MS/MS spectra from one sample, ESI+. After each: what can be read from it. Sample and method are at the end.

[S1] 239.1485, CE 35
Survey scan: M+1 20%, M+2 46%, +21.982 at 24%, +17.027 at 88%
m/z 53.936 (10), m/z 79.963 (14), m/z 89.060 (100) "C4H9O2+ (loss of C6H14O4)", m/z 133.086 (26) "C6H13O3+ (loss of C4H10O3)", m/z 186.995 (16), m/z 193.134 (44)
Assignment: Likely pentaethylene glycol, OCCOCCOCCOCCOCCO (C10H22O6, [M+H]+). (p = 0.71). Elutes at 21 s.
Structure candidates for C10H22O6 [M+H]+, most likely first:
- pentaethylene glycol, OCCOCCOCCOCCOCCO: 0.71
- not listed: 0.29

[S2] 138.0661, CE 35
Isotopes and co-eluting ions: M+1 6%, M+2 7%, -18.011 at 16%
m/z 68.014 (25) "C3H2NO+ (loss of C3H6N2)", m/z 76.969 (18), m/z 92.866 (19), m/z 97.040 (22) "C4H5N2O+ (loss of C2H3N)", m/z 108.981 (23), m/z 110.072 (39) "C5H8N3+ (loss of CO)", m/z 121.040 (78) "C6H5N2O+ (loss of NH3)", m/z 135.056 (21), m/z 138.067 (100) "C6H8N3O+ (precursor)"
Assignment: Likely formula C6H7N3O ([M+H]+, ion C6H8N3O+). (p = 0.80). Elutes at 34 s.

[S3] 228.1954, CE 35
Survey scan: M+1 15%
m/z 67.055 (31) "C5H7+ (loss of C8H19NO2)", m/z 69.071 (16) "C5H9+ (loss of C8H17NO2)", m/z 81.071 (43) "C6H9+ (loss of C7H17NO2)", m/z 83.086 (40) "C6H11+ (loss of C7H15NO2)", m/z 93.070 (19) "C7H9+ (loss of C6H17NO2)", m/z 95.086 (100) "C7H11+ (loss of C6H15NO2)", m/z 95.896 (16), m/z 97.102 (32) "C7H13+ (loss of C6H13NO2)", m/z 104.108 (15) "C5H14NO+ (loss of C8H12O)", m/z 109.102 (65) "C8H13+ (loss of C5H13NO2)", m/z 175.149 (24) "C13H19+ (loss of 2 H2O + NH3)", m/z 187.108 (18), m/z 190.925 (18), m/z 211.109 (17)
Assignment: Ion formula probably C13H26NO2+. This spectrum alone may not be enough to confirm it. (p = 0.73). Elutes at 38 s.

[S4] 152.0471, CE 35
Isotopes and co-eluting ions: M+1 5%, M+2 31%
m/z 58.066 (12) "C3H8N+ (loss of C3H3KO)", m/z 59.074 (11), m/z 103.014 (1), m/z 111.056 (1), m/z 111.067 (1), m/z 124.088 (1), m/z 134.060 (2), m/z 134.096 (1), m/z 135.055 (2), m/z 152.047 (100) "C6H11KNO+ (precursor)"
Assignment: [M+K]+ of C6H11NO; best candidate, uncertain: Caprolactam, OC1=NCCCCC1. Another ion of the same compound would help confirm this. (p = 0.66). Elutes at 50 s.

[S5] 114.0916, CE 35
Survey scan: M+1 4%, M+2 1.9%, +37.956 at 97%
m/z 69.070 (1) "C5H9+ (loss of CH3NO)", m/z 72.081 (8) "C4H10N+ (loss of C2H2O)", m/z 73.066 (1) "C4H9O+ (loss of C2H3N)", m/z 74.097 (1), m/z 79.055 (2) "C6H7+ (loss of H2O + NH3)", m/z 86.072 (1), m/z 96.081 (3) "C6H10N+ (loss of H2O)", m/z 97.065 (2) "C6H9O+ (loss of NH3)", m/z 97.077 (1), m/z 114.092 (100) "C6H12NO+ (precursor)"
Assignment: Likely Caprolactam, OC1=NCCCCC1 (C6H11NO, [M+H]+). (p = 0.77). Elutes at 56 s.
Structure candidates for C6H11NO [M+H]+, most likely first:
- Caprolactam, OC1=NCCCCC1: 0.77
- not listed: 0.23

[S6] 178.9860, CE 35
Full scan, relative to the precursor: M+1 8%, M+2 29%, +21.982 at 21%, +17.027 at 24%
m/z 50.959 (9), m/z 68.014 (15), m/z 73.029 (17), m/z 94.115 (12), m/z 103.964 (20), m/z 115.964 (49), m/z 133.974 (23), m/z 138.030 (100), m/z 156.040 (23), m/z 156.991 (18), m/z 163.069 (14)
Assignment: Likely inorganic or metal-containing ion. (p = 0.80). Elutes at 56 s.

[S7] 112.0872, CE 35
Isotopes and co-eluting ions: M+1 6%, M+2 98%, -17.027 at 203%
m/z 95.061 (100) "C5H7N2+ (loss of NH3)", m/z 112.087 (5) "C5H10N3+ (precursor)"
Assignment: Ion formula probably C5H10N3+. Another ion of the same compound would help confirm this. (p = 0.73). Elutes at 59 s.

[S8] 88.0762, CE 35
m/z 58.066 (1) "C3H8N+ (loss of CH2O)", m/z 70.066 (18) "C4H8N+ (loss of H2O)", m/z 88.076 (100) "C4H10NO+ (precursor)"
Assignment: Likely formula C4H9NO ([M+H]+, ion C4H10NO+). (p = 0.73) The spectrum may be mixed. Elutes at 70 s.
Structure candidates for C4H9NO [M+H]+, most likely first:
- 2-(1-Aziridinyl)ethanol, OCCN1CC1: 0.25
- 3-amino-2-methylprop-2-en-1-ol, CC(=CN)CO: 0.11
- 3-aminobut-3-en-2-ol, C=C(N)C(C)O: 0.10
- not listed: 0.54

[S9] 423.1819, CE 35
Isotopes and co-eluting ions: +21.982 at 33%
m/z 212.095 (100), m/z 212.115 (5) "C7H18NO6+"
Assignment: Ion formula probably C14H35N2O8S2+. Another ion of the same compound would help confirm this. (p = 0.74). Elutes at 78 s.

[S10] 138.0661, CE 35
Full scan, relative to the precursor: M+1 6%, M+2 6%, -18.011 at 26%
m/z 68.014 (30) "C3H2NO+ (loss of C3H6N2)", m/z 97.040 (23) "C4H5N2O+ (loss of C2H3N)", m/z 107.023 (18), m/z 110.072 (33) "C5H8N3+ (loss of CO)", m/z 111.056 (20) "C5H7N2O+ (loss of HCN)", m/z 121.040 (78) "C6H5N2O+ (loss of NH3)", m/z 138.067 (100) "C6H8N3O+ (precursor)"
Assignment: Likely formula C6H7N3O ([M+H]+, ion C6H8N3O+). (p = 0.84). Elutes at 83 s.

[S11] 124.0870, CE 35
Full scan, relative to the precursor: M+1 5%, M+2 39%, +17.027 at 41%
m/z 68.883 (1), m/z 83.061 (4) "C4H7N2+ (loss of C2H3N)", m/z 83.086 (1), m/z 84.045 (2), m/z 93.065 (1), m/z 102.869 (1), m/z 107.061 (2) "C6H7N2+ (loss of NH3)", m/z 124.087 (100) "C6H10N3+ (precursor)"
Assignment: Ion formula probably C6H10N3+. Possibly formed in the source. (p = 0.86). Elutes at 89 s.

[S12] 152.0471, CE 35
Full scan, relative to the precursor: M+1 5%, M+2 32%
m/z 58.066 (13) "C3H8N+ (loss of C3H3KO)", m/z 59.074 (10), m/z 63.038 (1), m/z 111.056 (1), m/z 111.067 (1), m/z 124.087 (1), m/z 131.870 (1), m/z 134.060 (1), m/z 134.096 (1), m/z 135.055 (1), m/z 152.047 (100) "C6H11KNO+ (precursor)"
Assignment: [M+K]+ of C6H11NO; best candidate, uncertain: Caprolactam, OC1=NCCCCC1. Another ion of the same compound would help confirm this. (p = 0.67). Elutes at 94 s.

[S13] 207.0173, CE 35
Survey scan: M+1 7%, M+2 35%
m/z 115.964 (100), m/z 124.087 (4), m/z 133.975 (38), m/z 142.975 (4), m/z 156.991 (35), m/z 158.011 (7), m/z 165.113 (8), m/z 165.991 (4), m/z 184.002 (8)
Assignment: Likely inorganic or metal-containing ion. (p = 0.80). Elutes at 94 s.

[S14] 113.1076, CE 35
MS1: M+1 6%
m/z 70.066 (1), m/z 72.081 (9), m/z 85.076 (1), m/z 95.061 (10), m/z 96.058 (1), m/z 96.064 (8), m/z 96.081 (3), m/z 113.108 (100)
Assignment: The ion is C6H13N2+. Elutes at 95 s.

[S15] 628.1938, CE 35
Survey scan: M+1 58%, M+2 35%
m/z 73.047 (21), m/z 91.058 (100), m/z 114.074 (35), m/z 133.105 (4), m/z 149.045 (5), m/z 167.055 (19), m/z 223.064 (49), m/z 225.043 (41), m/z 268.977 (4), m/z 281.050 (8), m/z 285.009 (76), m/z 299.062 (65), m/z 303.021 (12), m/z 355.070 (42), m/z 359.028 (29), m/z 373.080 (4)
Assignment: Likely siloxane background ion. (p = 0.95). Elutes at 98 s.

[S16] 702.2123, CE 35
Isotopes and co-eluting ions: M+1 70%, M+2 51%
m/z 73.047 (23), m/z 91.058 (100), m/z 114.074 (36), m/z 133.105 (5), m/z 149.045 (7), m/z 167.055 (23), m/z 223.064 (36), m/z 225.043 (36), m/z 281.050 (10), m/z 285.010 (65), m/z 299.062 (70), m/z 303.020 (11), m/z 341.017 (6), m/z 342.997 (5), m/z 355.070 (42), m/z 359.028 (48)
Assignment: Likely siloxane background ion. (p = 0.95). Elutes at 98 s.

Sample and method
Sample: blank injection
